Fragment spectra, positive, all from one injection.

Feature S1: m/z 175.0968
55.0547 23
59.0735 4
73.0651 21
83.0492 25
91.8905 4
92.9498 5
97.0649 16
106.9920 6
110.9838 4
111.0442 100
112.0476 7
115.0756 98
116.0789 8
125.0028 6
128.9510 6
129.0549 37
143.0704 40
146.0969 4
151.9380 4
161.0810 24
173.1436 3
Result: Likely Dimethyl adipate, COC(=O)CCCCC(=O)OC (C8H14O4, [M+H]+). Retention 3.3 min.
Assigned peaks: 161.0810 = C7H13O4+ | 143.0704 = C7H11O3+ | 129.0549 = C6H9O3+ | 115.0756 = C6H11O2+ from *CCCCC(=O)OC | 111.0442 = C6H7O2+ | 97.0649 = C6H9O+ | 83.0492 = C5H7O+ | 73.0651 = C4H9O+ | 55.0547 = C4H7+
Structure candidates for C8H14O4 [M+H]+, most likely first: Dimethyl adipate, COC(=O)CCCCC(=O)OC 0.77 | something else 0.23

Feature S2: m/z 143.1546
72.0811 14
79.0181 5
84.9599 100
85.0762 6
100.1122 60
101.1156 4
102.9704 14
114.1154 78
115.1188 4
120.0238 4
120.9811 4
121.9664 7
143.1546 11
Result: Ion C8H19N2+, likely [M+H]+ of C8H18N2; structure open. Retention 3.2 min.
Assigned peaks: 143.1546 = precursor | 100.1122 = C6H14N+ | 85.0762 = C4H9N2+ | 72.0811 = C4H10N+

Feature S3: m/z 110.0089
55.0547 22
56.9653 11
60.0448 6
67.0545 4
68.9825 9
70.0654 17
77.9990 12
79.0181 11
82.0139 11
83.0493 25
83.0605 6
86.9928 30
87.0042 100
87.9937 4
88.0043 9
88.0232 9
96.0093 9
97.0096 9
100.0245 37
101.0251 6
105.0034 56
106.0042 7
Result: Likely magnesium adduct ion: MgC3H4NO2+. Retention 3.2 min.

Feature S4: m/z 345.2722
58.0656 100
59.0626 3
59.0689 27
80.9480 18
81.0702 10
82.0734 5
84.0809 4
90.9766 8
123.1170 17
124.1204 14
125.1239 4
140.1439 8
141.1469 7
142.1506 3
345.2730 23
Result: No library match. No formula scored well. Low-mass fragments fit 140.1439 C9H18N+, 123.1170 C9H15+, 81.0702 C6H9+, 58.0656 C3H8N+. Retention 3.4 min.

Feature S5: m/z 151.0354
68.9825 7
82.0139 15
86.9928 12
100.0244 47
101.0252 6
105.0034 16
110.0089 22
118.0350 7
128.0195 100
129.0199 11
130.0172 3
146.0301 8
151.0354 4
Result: Likely magnesium adduct ion: MgC5H7N2O2+. Retention 3.2 min.

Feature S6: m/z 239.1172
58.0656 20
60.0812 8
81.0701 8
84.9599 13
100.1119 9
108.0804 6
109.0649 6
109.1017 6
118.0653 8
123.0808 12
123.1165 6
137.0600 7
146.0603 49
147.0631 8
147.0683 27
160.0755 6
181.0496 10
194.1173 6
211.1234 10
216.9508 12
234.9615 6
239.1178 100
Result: Tentative composition C15H15N2O+. A better scan would help confirm this. Retention 3.2 min.
Assigned peaks: 239.1178 = precursor | 211.1234 = C14H15N2+ | 160.0755 = C10H10NO+ | 147.0683 = C9H9NO+• | 146.0603 = C9H8NO+ | 123.0808 = C8H11O+ | 118.0653 = C8H8N+ | 109.0649 = C7H9O+ | 108.0804 = C7H10N+ | 81.0701 = C6H9+ | 58.0656 = C3H8N+

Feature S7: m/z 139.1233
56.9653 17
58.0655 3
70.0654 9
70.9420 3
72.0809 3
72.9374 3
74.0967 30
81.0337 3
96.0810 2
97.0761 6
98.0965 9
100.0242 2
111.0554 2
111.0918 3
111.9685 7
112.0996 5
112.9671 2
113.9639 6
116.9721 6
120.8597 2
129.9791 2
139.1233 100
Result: Tentative composition C8H15N2+. This spectrum alone may not be enough to confirm it. Retention 3.4 min.
Assigned peaks: 139.1233 = precursor | 111.0918 = C6H11N2+ | 98.0965 = C6H12N+ | 97.0761 = C5H9N2+ | 96.0810 = C6H10N+ | 74.0967 = C4H12N+ | 72.0809 = C4H10N+ | 70.0654 = C4H8N+ | 58.0655 = C3H8N+

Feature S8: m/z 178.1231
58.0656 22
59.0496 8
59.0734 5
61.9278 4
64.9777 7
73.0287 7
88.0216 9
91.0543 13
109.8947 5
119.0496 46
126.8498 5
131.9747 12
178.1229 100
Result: Composition C11H16NO+; not identified further. A better scan would help confirm this. Retention 3.2 min.
Assigned peaks: 178.1229 = precursor | 119.0496 = C8H7O+ | 91.0543 = C7H7+ | 59.0496 = C3H7O+ | 58.0656 = C3H8N+
Structure candidates for C11H16NO [M]+, most likely first: (2-formylphenyl)methyl-trimethylazanium, C[N+](C)(C)Cc1ccccc1C=O 0.11 | trimethyl(phenacyl)azanium, C[N+](C)(C)CC(=O)c1ccccc1 0.07 | [(E)-2-(4-hydroxyphenyl)ethenyl]-trimethylazanium, C[N+](C)(C)C=Cc1ccc(O)cc1 0.03 | something else 0.79

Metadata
Sample origin: Homo sapiens
Acquired on: Q Exactive
Material: serum
Title: U19 T1000 Serum Untargeted Metabolomics
